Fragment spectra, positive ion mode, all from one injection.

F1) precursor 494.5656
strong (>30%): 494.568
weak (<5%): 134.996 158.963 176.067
Tentative composition C34H72N+. Retention time: 762 s.

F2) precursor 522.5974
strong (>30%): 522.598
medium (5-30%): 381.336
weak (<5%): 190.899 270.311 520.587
Ion formula C36H76N+; adduct and structure open. This scan alone may not settle the call. Retention time: 610 s.

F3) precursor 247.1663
strong (>30%): 124.087 [C6H10N3+ loss of C6H9N3]
medium (5-30%): 107.060 [C6H7N2+ loss of C6H12N4] 125.088 148.087 [C8H10N3+ loss of C4H9N3] 165.113 [C8H13N4+ loss of C4H6N2]
Tentative composition C12H19N6+. Retention time: 789 s.

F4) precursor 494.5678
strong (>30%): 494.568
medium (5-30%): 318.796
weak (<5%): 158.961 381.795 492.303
Reads as inorganic or metal-containing ion. Retention time: 674 s.

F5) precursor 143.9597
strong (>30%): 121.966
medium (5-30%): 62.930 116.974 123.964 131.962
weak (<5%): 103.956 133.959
Reads as inorganic or metal-containing ion. Retention time: 706 s.

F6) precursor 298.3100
strong (>30%): 256.264 [C16H34NO+ loss of C3H6] 298.310 [C19H40NO+ precursor]
medium (5-30%): 257.266
weak (<5%): 84.082 102.092 116.105 238.254 258.266
Likely formula C19H39NO ([M+H]+, ion C19H40NO+). Class: Fatty Acyls. This scan alone may not settle the call. Retention time: 556 s.

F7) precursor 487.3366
strong (>30%): 319.146 [C18H24O3P+ loss of C12H24] 375.210 [C22H32O3P+ loss of C8H16]
medium (5-30%): 263.081 320.148 376.215 431.274 432.271 487.343
weak (<5%): 264.081
Likely formula C30H47O3P ([M+H]+, ion C30H48O3P+). Class: Benzene and substituted derivatives. Retention time: 601 s.
Ranked candidates for C30H47O3P [M+H]+: CCP(=O)(Oc1ccc(C(C)(C)C)cc1C(C)(C)C)Oc1ccc(C(C)(C)C)cc1C(C)(C)C (in silico): 0.13 | bis(2,4-ditert-butylphenyl) ethyl phosphite, CCOP(Oc1ccc(C(C)(C)C)cc1C(C)(C)C)Oc1ccc(C(C)(C)C)cc1C(C)(C)C: 0.06 | bis(2,4-ditert-butyl-6-methylphenyl) hydrogen phosphite, Cc1cc(C(C)(C)C)cc(C(C)(C)C)c1OP(O)Oc1c(C)cc(C(C)(C)C)cc1C(C)(C)C: 0.04 | not listed: 0.77

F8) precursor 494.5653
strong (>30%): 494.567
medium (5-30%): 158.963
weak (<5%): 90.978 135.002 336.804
Reads as inorganic or metal-containing ion. Retention time: 705 s.

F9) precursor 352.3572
strong (>30%): 352.357 [C23H46NO+ precursor]
medium (5-30%): 83.073 100.076 [C5H10NO+]
weak (<5%): 82.063
Tentative composition C23H46NO+. Retention time: 591 s.

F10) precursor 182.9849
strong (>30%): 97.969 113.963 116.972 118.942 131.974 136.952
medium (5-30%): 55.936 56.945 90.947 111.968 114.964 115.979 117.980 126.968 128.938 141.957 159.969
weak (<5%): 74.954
Reads as inorganic or metal-containing ion. Retention time: 801 s.

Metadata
Source given for the study: food fermentation metagenome
MS platform: maXis
Preparation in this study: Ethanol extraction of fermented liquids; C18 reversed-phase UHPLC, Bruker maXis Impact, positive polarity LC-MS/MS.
Extract: ethanol
Method: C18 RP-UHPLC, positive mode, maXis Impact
Material: Whiskey
Food ontology: grain/grass
Setting: beverage
Data set: GFOP - Food - Plate3 fermentedLQ
